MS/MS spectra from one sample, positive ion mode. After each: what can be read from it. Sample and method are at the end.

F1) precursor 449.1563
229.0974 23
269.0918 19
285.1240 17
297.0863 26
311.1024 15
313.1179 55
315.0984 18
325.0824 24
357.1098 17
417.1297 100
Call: Losses from the precursor: CH4O to 417.1297, C6H12O6 to 269.0918. Candidate ion formulas, none certain: C21H25N2O9+ (87% of fragment height). The first would be C21H24N2O9 as [M+H]+. RT 3.5 min.

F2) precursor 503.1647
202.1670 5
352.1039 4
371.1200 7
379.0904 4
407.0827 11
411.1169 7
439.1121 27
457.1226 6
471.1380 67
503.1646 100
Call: Losses from the precursor: CH4O to 471.1380. Candidate ion formulas, none certain: C22H28N2NaO10+ (80% of fragment height). RT 3.3 min.

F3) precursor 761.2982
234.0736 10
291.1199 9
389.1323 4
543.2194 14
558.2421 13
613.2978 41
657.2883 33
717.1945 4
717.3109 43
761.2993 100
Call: C36H50NaO16+; most likely C36H50O16 as [M+Na]+. No structure assigned. RT 3.5 min.

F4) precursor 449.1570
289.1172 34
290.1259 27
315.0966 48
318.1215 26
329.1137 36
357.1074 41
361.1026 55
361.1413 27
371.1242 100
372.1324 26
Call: Candidate ion formulas, none certain: C21H25N2O9+ (94% of fragment height). The first would be C21H24N2O9 as [M+H]+. RT 3.4 min.

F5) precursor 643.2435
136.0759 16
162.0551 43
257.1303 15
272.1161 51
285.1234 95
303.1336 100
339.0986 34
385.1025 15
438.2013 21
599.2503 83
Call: Fragments with one fitting formula: 136.0759 C8H10NO+. Often a marker: 136.0759 (tyrosine immonium); isomers are possible. RT 3.5 min.

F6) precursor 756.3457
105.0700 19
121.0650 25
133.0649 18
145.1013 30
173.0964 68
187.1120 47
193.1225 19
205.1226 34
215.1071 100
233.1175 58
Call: Best ion formula, uncertain: C36H54NO16+. RT 3.3 min.

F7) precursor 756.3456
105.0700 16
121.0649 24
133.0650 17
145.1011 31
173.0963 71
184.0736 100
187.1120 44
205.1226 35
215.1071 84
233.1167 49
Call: Fragments with one fitting formula: 145.1011 C11H13+, 121.0649 C8H9O+, 105.0700 C8H9+. Candidate ion formulas, none certain: C36H54NO16+ (100% of fragment height). RT 3.4 min.

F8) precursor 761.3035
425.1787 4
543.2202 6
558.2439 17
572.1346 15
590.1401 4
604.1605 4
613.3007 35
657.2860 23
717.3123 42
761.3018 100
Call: Losses from the precursor: CO2 to 717.3123. C36H50NaO16+; most likely C36H50O16 as [M+Na]+. No structure assigned. RT 3.4 min.

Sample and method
Source: Cucumis melo (melon)
Acquired on: Q Exactive
Study design: Melon leaves were inoculated with Pseudomonas chlororaphis, Bacbacillus subtilis, a triple mutant, or combinations, to see how bacterization changes the leaf metabolome. Untreated leaves serve as controls, sampled 5 days after treatment.
Material: leaves
Time: 5 days
Treatment: co-inoculation Pseudomonas chlororaphis 1606 + Bacillus subtilis 3610
Study: bacterized leaves
